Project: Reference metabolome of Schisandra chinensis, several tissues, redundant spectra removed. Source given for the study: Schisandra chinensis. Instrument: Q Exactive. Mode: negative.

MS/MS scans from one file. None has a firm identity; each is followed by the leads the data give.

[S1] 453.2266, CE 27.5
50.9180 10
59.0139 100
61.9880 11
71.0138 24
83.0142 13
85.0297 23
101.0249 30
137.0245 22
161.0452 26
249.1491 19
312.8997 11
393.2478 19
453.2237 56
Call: Small ions: 101.0249 C4H5O3-, 85.0297 C4H5O2-, 83.0142 C4H3O2-, 71.0138 C3H3O2-, 59.0139 C2H3O2-.

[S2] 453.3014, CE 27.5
57.0346 2 C3H5O-
59.9852 2
69.0538 1
83.0503 2
111.0454 1
131.0867 1
138.0688 14 C8H10O2-•
139.0760 1
153.0558 1
171.1182 1
239.1808 2 C18H23-
333.2592 4 C25H33- loss of C4H8O4
351.2696 1
377.2487 46 C26H33O2- loss of C3H8O2
378.2523 5
395.2596 5 C26H35O3- loss of C3H6O
396.2635 1
453.3011 100 C29H41O4- (precursor)
Call: Ion formula probably C29H41O4-.

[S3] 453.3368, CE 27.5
69.1920 2
85.0659 1 C5H9O-
97.0661 1 C6H9O-
453.3380 100 C30H45O3- (precursor)
Call: The ion is C30H45O3-.

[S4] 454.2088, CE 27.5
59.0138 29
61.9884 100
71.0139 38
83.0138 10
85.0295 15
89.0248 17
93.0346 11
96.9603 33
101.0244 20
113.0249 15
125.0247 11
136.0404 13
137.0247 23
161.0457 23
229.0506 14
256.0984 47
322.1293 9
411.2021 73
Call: Candidate ion formulas, none certain: C22H32NO9-, score 0.85. Assuming C22H32NO9-: assigned ions: 411.2021 C21H31O8-, 322.1293 C16H20NO6-, 229.0506 C13H9O4-, 161.0457 C6H9O5-, 137.0247 C7H5O3-, 136.0404 C7H6NO2-, 125.0247 C6H5O3-, 113.0249 C5H5O3-, 101.0244 C4H5O3-, 93.0346 C6H5O-, 89.0248 C3H5O3-, 85.0295 C4H5O2-, 83.0138 C4H3O2-, 71.0139 C3H3O2-, 59.0138 C2H3O2-.

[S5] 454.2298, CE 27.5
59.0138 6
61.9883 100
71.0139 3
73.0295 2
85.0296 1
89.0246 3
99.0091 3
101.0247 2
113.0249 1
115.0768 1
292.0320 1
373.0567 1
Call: Small ions: 59.0138 C2H3O2-. Candidate ion formulas, none certain: C19H36NO11-, score 0.90.

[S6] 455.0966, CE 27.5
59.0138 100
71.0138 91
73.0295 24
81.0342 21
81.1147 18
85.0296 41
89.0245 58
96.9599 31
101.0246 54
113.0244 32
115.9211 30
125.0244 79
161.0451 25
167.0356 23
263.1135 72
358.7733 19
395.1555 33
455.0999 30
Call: Small ions: 125.0244 C6H5O3-, 113.0244 C5H5O3-, 101.0246 C4H5O3-, 89.0245 C3H5O3-, 85.0296 C4H5O2-, 81.0342 C5H5O-, 73.0295 C3H5O2-, 71.0138 C3H3O2-, 59.0138 C2H3O2-. Candidate ion formulas, none certain: C19H23N2O7S2-, score 0.11; C17H20N4O9P-, score 0.08.

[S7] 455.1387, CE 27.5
57.0346 1
59.0138 13 C2H3O2-
61.9884 2
71.0138 3
79.9574 100
89.0245 2
95.9524 22
96.9602 36 HO4S-
101.0245 1
109.9683 2
110.9759 28 CH3O4S-
136.9915 3
137.0246 1
141.9579 17
152.9866 2
247.1340 1
455.1378 81 C21H27O9S- (precursor)
Call: Ion formula probably C21H27O9S-.

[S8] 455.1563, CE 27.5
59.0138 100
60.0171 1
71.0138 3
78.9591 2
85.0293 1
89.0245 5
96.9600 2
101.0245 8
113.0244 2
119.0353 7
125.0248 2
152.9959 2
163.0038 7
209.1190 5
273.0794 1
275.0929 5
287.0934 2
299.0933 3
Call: Small ions: 119.0353 C4H7O4-, 101.0245 C4H5O3-, 89.0245 C3H5O3-, 59.0138 C2H3O2-.

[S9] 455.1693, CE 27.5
59.0139 2
61.9883 3
78.9591 27 O3P-
80.0268 2
83.0503 9 C5H7O-
84.0215 4
96.9698 2
152.9960 43 C3H6O5P-
163.0040 4
163.1132 8 C11H15O-
165.1286 5 C11H17O-
171.0067 3
209.1185 100 C12H17O3-
210.1218 6
227.0325 4
227.1293 14 C12H19O4-
363.1223 3
455.1689 74 C18H32O11P- (precursor)
Call: Ion formula probably C18H32O11P-.

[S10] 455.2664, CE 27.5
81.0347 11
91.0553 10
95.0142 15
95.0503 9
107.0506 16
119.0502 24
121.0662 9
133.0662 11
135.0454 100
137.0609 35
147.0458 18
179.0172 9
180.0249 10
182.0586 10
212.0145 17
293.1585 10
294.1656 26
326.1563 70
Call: Small ions: 121.0662 C8H9O-, 107.0506 C7H7O-, 95.0503 C6H7O-, 95.0142 C5H3O2-, 91.0553 C7H7-, 81.0347 C5H5O-. Candidate ion formulas, none certain: C25H35N4O4-, score 0.37.

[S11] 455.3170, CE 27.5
57.0345 5 C3H5O-
59.9851 1
69.0344 1 C4H5O-
69.0737 3
99.0452 2 C5H7O2-
138.0689 9 C8H10O2-•
153.1285 2 C10H17O-
191.1439 1 C13H19O-
241.1604 1 C17H21O-
243.1754 1 C17H23O-
259.2073 1 C18H27O- loss of C11H16O3
269.1903 1
337.2521 1
353.2850 14 C25H37O- loss of C4H6O3
354.2891 1
397.2750 13 C26H37O3- loss of C3H6O
398.2781 1
455.3169 100 C29H43O4- (precursor)
Call: Ion formula probably C29H43O4-.

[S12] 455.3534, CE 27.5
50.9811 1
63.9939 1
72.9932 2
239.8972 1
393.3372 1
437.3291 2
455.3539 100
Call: The ion is C30H47O3-.

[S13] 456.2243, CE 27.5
55.8931 6
59.0138 100 C2H3O2-
71.0138 20 C3H3O2-
73.0294 6 C3H5O2-
84.0093 9 C3H2NO2-
89.0243 14 C3H5O3-
101.0245 14 C4H5O3-
113.0244 16 C5H5O3-
143.0354 6 C6H7O4-
163.8734 6
188.9509 6
251.1651 62 C15H23O3-
252.1669 6
413.2097 10
Call: Ion formula probably C22H34NO9-.

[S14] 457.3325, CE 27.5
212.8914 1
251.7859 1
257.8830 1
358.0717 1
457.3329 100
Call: Ion formula probably C29H45O4-.

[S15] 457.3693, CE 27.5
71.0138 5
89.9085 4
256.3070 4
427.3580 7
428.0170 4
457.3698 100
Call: C30H49O3-; most likely C30H50O3 as [M-H]-. No structure assigned.

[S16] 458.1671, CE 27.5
59.0138 66 C2H3O2-
61.9882 26
71.0139 61 C3H3O2-
73.0294 15 C3H5O2-
85.0296 9 C4H5O2-
87.0087 12 C3H3O3-
89.0245 100 C3H5O3-
96.9602 69
101.0246 42 C4H5O3-
113.0243 13 C5H5O3-
131.0352 41 C5H7O4-
135.0450 7 C8H7O2-
149.0458 76 C5H9O5-
161.0456 7 C6H9O5-
191.0565 21 C7H11O6-
231.2478 7
260.0345 7
415.1640 9
Call: Ion formula probably C20H28NO11-.

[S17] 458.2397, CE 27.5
59.0139 69 C2H3O2-
71.0139 34 C3H3O2-
73.0296 7 C3H5O2-
85.0294 11 C4H5O2-
89.0244 29 C3H5O3-
93.0349 7 C6H5O-
101.0244 23 C4H5O3-
113.0246 13 C5H5O3-
119.0349 17 C4H7O4-
161.0456 19 C6H9O5-
191.0562 14 C7H11O6-
227.0353 14 C13H7O4-
255.0047 8
255.0300 100
283.0251 45
312.0271 47
313.0339 14
415.2357 15 C21H35O8- loss of HNCO
Call: Ion formula probably C22H36NO9-.

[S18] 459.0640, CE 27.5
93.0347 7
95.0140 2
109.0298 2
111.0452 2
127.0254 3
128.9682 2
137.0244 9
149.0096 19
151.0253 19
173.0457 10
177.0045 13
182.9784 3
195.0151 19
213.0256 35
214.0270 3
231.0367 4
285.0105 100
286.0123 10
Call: Small ions: 173.0457 C7H9O5-, 93.0347 C6H5O-. Candidate ion formulas, none certain: C14H19O17-, score 0.35.

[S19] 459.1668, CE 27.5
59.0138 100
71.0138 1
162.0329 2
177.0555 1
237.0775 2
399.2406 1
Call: Small ions: 59.0138 C2H3O2-. Candidate ion formulas, none certain: C24H27O9-, score 0.74; C25H31O4S2-, score 0.13. If right, neutral C24H28O9, [M-H]-.

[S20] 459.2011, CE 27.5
59.0138 100 C2H3O2-
69.0091 5
69.0134 10
71.0138 17 C3H3O2-
73.0296 3
85.0297 7 C4H5O2-
89.0245 14 C3H5O3-
101.0244 11 C4H5O3-
113.0247 6 C5H5O3-
121.1023 18 C9H13-
131.0352 5 C5H7O4-
149.0460 3
161.0456 7 C6H9O5-
165.0921 22 C10H13O2-
255.0295 7
284.0323 9
399.2390 9
417.2507 5
Call: Tentatively CCCCCCCCOC1OC(COC2OCC(O)C(O)C2O)C(O)C(O)C1O or a related isomer (C19H36O10, [M+Cl]-). Class: Fatty Acyls.
Chance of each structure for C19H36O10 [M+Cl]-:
CCCCCCCCOC1OC(COC2OCC(O)C(O)C2O)C(O)C(O)C1O 6%
CCCCCCCCOC1OC(CO)C(O)C(O)C1OC1OCC(O)C(O)C1O 6%
CCCCCCCCOC1OC(COC2OC(CO)C(O)C2O)C(O)C(O)C1O 4%
CCCCCCCCOC1OC(C(CO)OC2OC(CO)C(O)C2O)C(O)C1O 4%
something else 80%

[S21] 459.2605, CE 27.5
58.0058 1
59.0138 100 C2H3O2-
70.9353 2
71.0139 21 C3H3O2-
72.9931 2
73.0295 2
85.0296 4 C4H5O2-
89.0245 34 C3H5O3-
95.0145 1
101.0244 17 C4H5O3-
113.0245 9 C5H5O3-
119.0351 16 C4H7O4-
131.0349 2
143.0352 2
161.0462 7 C6H9O5-
179.0561 9 C6H11O6-
231.9593 1
399.2387 10 C21H35O7- loss of C2H4O2
Call: C23H39O9-; most likely C23H40O9 as [M-H]-. No structure assigned.

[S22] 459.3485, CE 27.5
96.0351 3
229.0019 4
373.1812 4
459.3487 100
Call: Ion formula probably C29H47O4-.

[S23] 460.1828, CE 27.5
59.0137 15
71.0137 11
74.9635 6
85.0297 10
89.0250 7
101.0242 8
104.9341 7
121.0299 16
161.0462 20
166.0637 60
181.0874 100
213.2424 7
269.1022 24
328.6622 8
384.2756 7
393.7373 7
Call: Candidate ion formulas, none certain: C20H30NO11-, score 0.90. If right, neutral C20H31NO11, [M-H]-. Assuming C20H30NO11-: fragment formulas: 181.0874 C10H13O3-, 161.0462 C6H9O5-, 121.0299 C7H5O2-, 101.0242 C4H5O3-, 89.0250 C3H5O3-, 85.0297 C4H5O2-, 71.0137 C3H3O2-, 59.0137 C2H3O2-.

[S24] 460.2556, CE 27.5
59.0139 100 C2H3O2-
69.0570 11
70.9218 23
71.0139 55 C3H3O2-
73.0294 13 C3H5O2-
85.0294 34 C4H5O2-
89.0246 44 C3H5O3-
96.9602 18
101.0246 40 C4H5O3-
113.0246 23 C5H5O3-
149.0459 12 C5H9O5-
161.0242 11 C9H5O3-
161.0460 11 C6H9O5-
239.0939 20 C12H15O5-
341.0290 23
389.9837 12
401.1449 30
437.3693 12
Call: Ion formula probably C22H38NO9-.

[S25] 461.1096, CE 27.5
59.0138 3
69.1021 5
71.0138 2
89.0246 3
167.1082 2
227.0351 28 C13H7O4-
228.0388 2
241.0145 2
255.0300 31
256.0358 5
271.0247 6
284.0328 24 C15H8O6-•
285.0406 100 C15H9O6- loss of C7H12O5
286.0439 7
299.0197 10
429.0828 46 C21H17O10- loss of CH4O
430.0873 5
461.1115 17 C22H21O11- (precursor)
Call: Tentatively O=c1c(OC2OC(CCO)C(O)C(O)C2O)c(-c2ccc(O)cc2)oc2cc(O)cc(O)c12 or a related isomer (C22H22O11, [M-H]-). Class: Flavonoids.
